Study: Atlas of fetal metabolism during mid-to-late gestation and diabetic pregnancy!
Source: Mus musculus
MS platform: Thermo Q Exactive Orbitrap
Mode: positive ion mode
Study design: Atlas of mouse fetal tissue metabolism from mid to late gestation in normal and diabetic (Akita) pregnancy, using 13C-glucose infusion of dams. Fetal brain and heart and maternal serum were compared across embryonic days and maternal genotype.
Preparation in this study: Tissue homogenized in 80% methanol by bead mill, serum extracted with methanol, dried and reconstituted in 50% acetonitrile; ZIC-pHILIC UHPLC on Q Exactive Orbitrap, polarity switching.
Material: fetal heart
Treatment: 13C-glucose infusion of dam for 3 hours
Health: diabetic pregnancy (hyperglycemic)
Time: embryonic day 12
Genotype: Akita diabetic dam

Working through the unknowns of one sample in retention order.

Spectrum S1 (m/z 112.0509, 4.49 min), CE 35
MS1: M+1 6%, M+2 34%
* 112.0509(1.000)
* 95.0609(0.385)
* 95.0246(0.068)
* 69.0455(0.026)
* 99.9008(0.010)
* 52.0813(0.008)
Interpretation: The ion is C4H6N3O+.

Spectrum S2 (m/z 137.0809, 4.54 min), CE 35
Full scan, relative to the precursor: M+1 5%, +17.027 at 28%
* 71.0499(1.000) "C4H7O+ loss of CH6O3"
* 119.0706(0.389) "C5H11O3+ loss of H2O"
* 83.0497(0.325) "C5H7O+ loss of 3 H2O"
* 101.0602(0.109) "C5H9O2+ loss of 2 H2O"
* 89.0602(0.091) "C4H9O2+ loss of CH4O2"
* 137.0806(0.054) "C5H13O4+ (precursor)"
* 119.0359(0.036)
* 110.0355(0.033)
* 94.0406(0.020)
Interpretation: Likely Pentaerythritol, OCC(CO)(CO)CO (C5H12O4, [M+H]+). Class: Organooxygen compounds. (p = 0.73).
Ranked candidates for C5H12O4 [M+H]+: Pentaerythritol, OCC(CO)(CO)CO 0.73 | 2-Methylerythritol, CC(O)(CO)C(O)CO 0.04 | other 0.23

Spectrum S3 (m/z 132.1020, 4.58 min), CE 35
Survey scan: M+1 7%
* 86.0970(1.000) "C5H12N+ loss of CH2O2"
* 132.1021(0.045) "C6H14NO2+ (precursor)"
Interpretation: Ion C6H14NO2+, likely [M+H]+ of C6H13NO2; structure open. Class: Carboxylic acids and derivatives. (p = 0.72).
Ranked candidates for C6H13NO2 [M+H]+: Isoleucine, CCC(C)C(N)C(=O)O 0.27 | Leucine, CC(C)CC(N)C(=O)O 0.05 | other 0.68

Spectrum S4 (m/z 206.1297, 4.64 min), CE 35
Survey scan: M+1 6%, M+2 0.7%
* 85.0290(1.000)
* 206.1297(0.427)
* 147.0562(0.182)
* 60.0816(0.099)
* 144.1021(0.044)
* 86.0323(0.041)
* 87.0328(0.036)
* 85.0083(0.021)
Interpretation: The ion is C9H18NO4+. Class: Carboxylic acids and derivatives. What was isolated is the M+2 isotope of that ion. (p = 0.95)

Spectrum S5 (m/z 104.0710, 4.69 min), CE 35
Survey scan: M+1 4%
* 86.0606(1.000) "C4H8NO+ loss of H2O"
* 104.0711(0.948) "C4H10NO2+ (precursor)"
* 57.0343(0.187) "C3H5O+ loss of CH5NO"
* 58.0660(0.046) "C3H8N+ loss of CH2O2"
* 75.0447(0.045) "C3H7O2+ loss of CH3N"
* 61.0113(0.035)
* 50.9412(0.026)
Interpretation: [M+H]+ of C4H9NO2; a weak lead is 3-aminoisobutanoic acid, CC(CN)C(=O)O or something close to it. (p = 0.70).
Ranked candidates for C4H9NO2 [M+H]+: 3-aminoisobutanoic acid, CC(CN)C(=O)O 0.40 | other 0.60

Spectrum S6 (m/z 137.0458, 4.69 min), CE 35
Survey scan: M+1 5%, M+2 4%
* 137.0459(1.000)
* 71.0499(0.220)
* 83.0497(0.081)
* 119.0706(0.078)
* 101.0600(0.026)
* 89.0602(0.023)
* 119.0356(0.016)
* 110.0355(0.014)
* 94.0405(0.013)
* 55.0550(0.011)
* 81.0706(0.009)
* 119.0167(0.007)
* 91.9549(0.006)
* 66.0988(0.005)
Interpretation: The ion is C5H5N4O+.

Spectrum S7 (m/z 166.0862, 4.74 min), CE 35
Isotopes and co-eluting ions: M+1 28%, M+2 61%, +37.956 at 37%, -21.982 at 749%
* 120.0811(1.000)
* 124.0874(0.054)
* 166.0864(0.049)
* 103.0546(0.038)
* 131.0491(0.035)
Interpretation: Mass differences fit CH2O2 to 120.0811. Low-mass fragments fit 120.0811 C8H10N+.

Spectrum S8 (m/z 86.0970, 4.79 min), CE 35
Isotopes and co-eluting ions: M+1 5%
* 86.0970(1.000) "C5H12N+ (precursor)"
* 69.0706(0.710) "C5H9+ loss of NH3"
* 57.0582(0.123)
* 58.0658(0.048) "C3H8N+ loss of C2H4"
* 56.0502(0.036) "C3H6N+ loss of C2H6"
* 67.0549(0.018)
Interpretation: Ion C5H12N+, likely [M+H]+ of C5H11N; structure open. (p = 0.82)

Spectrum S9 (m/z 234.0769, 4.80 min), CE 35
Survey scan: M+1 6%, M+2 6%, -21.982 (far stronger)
* 144.9931(1.000) "C3H6NaO3S+ loss of C4H11NO"
* 234.0769(0.311) "C7H17NNaO4S+ (precursor)"
* 112.0735(0.162) "C4H11NNaO+"
* 163.0040(0.059) "C3H8NaO4S+ loss of C4H9N"
* 217.1083(0.049)
* 173.0813(0.038)
* 155.0707(0.024)
Interpretation: [M+Na]+ of C7H17NO4S; best candidate, uncertain: C[N+](C)(CCO)CCCS(=O)(=O)[O-]. Class: Organic sulfonic acids and derivatives. (p = 0.59).
Ranked candidates for C7H17NO4S [M+Na]+: C[N+](C)(CCO)CCCS(=O)(=O)[O-] 0.59 | other 0.41

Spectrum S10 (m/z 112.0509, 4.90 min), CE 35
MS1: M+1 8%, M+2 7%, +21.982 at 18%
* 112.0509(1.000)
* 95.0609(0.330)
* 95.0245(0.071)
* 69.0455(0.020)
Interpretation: The ion is C4H6N3O+.

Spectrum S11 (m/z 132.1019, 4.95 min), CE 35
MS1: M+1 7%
* 86.0970(1.000) "C5H12N+ loss of CH2O2"
* 69.0706(0.053) "C5H9+ loss of CH5NO2"
* 132.1021(0.036) "C6H14NO2+ (precursor)"
* 86.1180(0.021)
Interpretation: Ion C6H14NO2+, likely [M+H]+ of C6H13NO2; structure open. Class: Carboxylic acids and derivatives. (p = 0.72).
Ranked candidates for C6H13NO2 [M+H]+: Leucine, CC(C)CC(N)C(=O)O 0.32 | Isoleucine, CCC(C)C(N)C(=O)O 0.09 | Norleucine, CCCCC(N)C(=O)O 0.04 | other 0.55

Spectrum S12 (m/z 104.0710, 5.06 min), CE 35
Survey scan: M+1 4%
* 61.0115(1.000)
* 86.0607(0.788) "C4H8NO+ loss of H2O"
* 104.0711(0.730) "C4H10NO2+ (precursor)"
* 56.0503(0.243) "C3H6N+ loss of CH4O2"
* 57.0343(0.117) "C3H5O+ loss of CH5NO"
* 75.0447(0.046) "C3H7O2+ loss of CH3N"
* 58.0659(0.044) "C3H8N+ loss of CH2O2"
Interpretation: The ion is C4H10NO2+. (p = 1.00)

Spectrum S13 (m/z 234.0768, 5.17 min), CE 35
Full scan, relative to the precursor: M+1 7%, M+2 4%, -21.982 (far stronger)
* 144.9931(1.000) "C3H6NaO3S+ loss of C4H11NO"
* 234.0766(0.310) "C7H17NNaO4S+ (precursor)"
* 112.0737(0.138) "C4H11NNaO+"
* 163.0037(0.054) "C3H8NaO4S+ loss of C4H9N"
* 173.0812(0.029)
* 186.0200(0.026)
* 217.1077(0.025)
Interpretation: Ion C7H17NNaO4S+, likely [M+Na]+ of C7H17NO4S; structure open. Class: Organic sulfonic acids and derivatives. (p = 0.87).
Ranked candidates for C7H17NO4S [M+Na]+: C[N+](C)(CCO)CCCS(=O)(=O)[O-] 0.32 | other 0.68

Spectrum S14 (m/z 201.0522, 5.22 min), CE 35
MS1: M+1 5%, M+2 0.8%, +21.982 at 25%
* 71.0499(1.000) "C4H7O+"
* 119.0706(0.640) "C5H11O3+ from *CC(CO)(CO)CO"
* 101.0602(0.549) "C5H9O2+ loss of H5O4P"
* 83.0498(0.408) "C5H7O+"
* 82.9899(0.227) "H4O3P+"
* 137.0809(0.147)
* 84.0450(0.132)
* 89.0603(0.121) "C4H9O2+"
* 184.0605(0.051)
* 130.0500(0.051)
* 156.0657(0.050)
* 165.0311(0.043) "C5H10O4P+ loss of 2 H2O"
* 138.0552(0.040)
* 128.0710(0.031)
* 201.0528(0.028) "C5H14O6P+ (precursor)"
* 110.0604(0.026)
Interpretation: Likely OCC(CO)(CO)COP(O)O (C5H13O6P, [M+H]+). (p = 0.72).
Ranked candidates for C5H13O6P [M+H]+: OCC(CO)(CO)COP(O)O 0.72 | other 0.28

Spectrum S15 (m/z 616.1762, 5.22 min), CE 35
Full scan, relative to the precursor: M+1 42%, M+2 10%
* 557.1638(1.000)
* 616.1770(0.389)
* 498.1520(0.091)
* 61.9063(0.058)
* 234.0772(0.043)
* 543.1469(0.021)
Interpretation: Candidate ion formulas, none certain: C28H30N3O13+ 0.21.

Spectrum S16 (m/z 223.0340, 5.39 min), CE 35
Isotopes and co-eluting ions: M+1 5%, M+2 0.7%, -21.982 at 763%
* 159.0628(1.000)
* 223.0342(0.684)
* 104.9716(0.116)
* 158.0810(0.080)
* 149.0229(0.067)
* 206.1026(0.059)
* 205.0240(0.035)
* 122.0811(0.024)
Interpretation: Tentative composition C5H13NaO6P+.

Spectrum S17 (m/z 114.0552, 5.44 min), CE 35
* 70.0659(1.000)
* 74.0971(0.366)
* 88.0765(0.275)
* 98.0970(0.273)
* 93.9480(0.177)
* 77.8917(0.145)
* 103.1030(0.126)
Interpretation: The ion is C5H8NO2+. This scan alone may not settle the call. Some main peaks are unassigned, so the spectrum may be mixed.

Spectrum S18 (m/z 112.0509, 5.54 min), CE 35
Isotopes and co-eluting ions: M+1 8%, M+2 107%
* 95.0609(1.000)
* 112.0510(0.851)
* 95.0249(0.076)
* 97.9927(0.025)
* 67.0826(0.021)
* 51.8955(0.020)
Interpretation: The ion is C4H6N3O+. This scan alone may not settle the call. Some main peaks are unassigned, so the spectrum may be mixed.

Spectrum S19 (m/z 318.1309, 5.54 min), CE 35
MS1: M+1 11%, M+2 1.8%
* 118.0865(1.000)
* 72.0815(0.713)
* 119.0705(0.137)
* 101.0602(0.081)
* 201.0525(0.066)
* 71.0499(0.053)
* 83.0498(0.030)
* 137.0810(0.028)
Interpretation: Candidate ion formulas, none certain: C10H25NO8P+ 0.62; C12H20N3O7+ 0.10. The first would be C10H24NO8P as [M+H]+. Under C10H25NO8P+: assigned ions: 201.0525 C5H14O6P+, 119.0705 C5H11O3+, 118.0865 C5H12NO2+, 101.0602 C5H9O2+, 72.0815 C4H10N+, 71.0499 C4H7O+.

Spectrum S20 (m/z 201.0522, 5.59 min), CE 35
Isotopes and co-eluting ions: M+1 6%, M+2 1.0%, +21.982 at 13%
* 71.0499(1.000) "C4H7O+"
* 119.0705(0.720) "C5H11O3+ from *CC(CO)(CO)CO"
* 101.0602(0.646) "C5H9O2+ loss of H5O4P"
* 83.0498(0.484) "C5H7O+"
* 82.9899(0.231) "H4O3P+"
* 137.0809(0.180)
* 89.0603(0.130) "C4H9O2+"
* 165.0318(0.053) "C5H10O4P+ loss of 2 H2O"
* 201.0527(0.033) "C5H14O6P+ (precursor)"
Interpretation: Likely OCC(CO)(CO)COP(O)O (C5H13O6P, [M+H]+). (p = 0.72).
Ranked candidates for C5H13O6P [M+H]+: OCC(CO)(CO)COP(O)O 0.72 | other 0.28

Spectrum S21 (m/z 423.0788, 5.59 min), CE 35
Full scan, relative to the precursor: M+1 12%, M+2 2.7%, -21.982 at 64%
* 223.0343(1.000) "C5H13NaO6P+"
* 159.0628(0.206) "C5H12NaO4+"
* 212.0950(0.069)
Interpretation: [2M+Na]+ of C5H13O6P; best candidate, uncertain: OCC(CO)(CO)COP(O)O. This ion alone may not settle the call. (p = 0.67)

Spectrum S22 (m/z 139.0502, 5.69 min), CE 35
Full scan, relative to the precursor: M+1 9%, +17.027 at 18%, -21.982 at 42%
* 139.0501(1.000) "C6H7N2O2+ (precursor)"
* 121.0398(0.430) "C6H5N2O+ loss of H2O"
* 56.9656(0.197)
* 95.0605(0.066) "C5H7N2+ loss of CO2"
* 111.0558(0.054) "C5H7N2O+ loss of CO"
* 93.0452(0.040) "C5H5N2+ loss of CH2O2"
* 89.9235(0.028)
* 71.0663(0.027)
* 66.0835(0.025)
* 62.9221(0.024)
* 50.9245(0.023)
* 70.8814(0.022)
Interpretation: Likely Urocanic acid, O=C(O)C=Cc1cnc[nH]1 (C6H6N2O2, [M+H]+). Class: Azoles. (p = 0.87).
Ranked candidates for C6H6N2O2 [M+H]+: Urocanic acid, O=C(O)C=Cc1cnc[nH]1 0.87 | 2-(1H-pyrimidin-6-ylidene)acetic acid, O=C(O)C=C1C=CN=CN1 0.04 | other 0.09

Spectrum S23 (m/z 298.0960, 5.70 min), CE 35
* 136.0621(1.000) "C5H6N5+"
* 119.0167(0.335) "C4H7O2S+"
* 72.0816(0.150) "C4H10N+"
* 109.1017(0.133) "C8H13+"
* 134.9690(0.133)
* 180.7816(0.110)
* 193.9082(0.107)
* 188.8889(0.106)
* 59.0581(0.094)
Interpretation: Tentative composition C11H16N5O3S+. (p = 0.62).
Ranked candidates for C11H15N5O3S [M+H]+: 5'-methylthioadenosine, CSCC1OC(n2cnc3c(N)ncnc32)C(O)C1O 0.31 | CSC1C(O)C(CO)OC1n1cnc2c(N)ncnc21 0.03 | other 0.66

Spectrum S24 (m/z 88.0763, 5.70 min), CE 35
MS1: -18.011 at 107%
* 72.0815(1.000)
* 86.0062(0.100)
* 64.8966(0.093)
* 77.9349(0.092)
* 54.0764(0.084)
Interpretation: The ion is C4H10NO+. This scan alone may not settle the call.

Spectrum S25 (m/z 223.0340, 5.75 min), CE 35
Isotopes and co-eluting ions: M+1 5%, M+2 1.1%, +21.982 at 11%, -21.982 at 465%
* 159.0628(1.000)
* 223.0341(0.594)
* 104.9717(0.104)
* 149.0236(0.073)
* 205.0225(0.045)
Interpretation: Tentative composition C5H13NaO6P+.
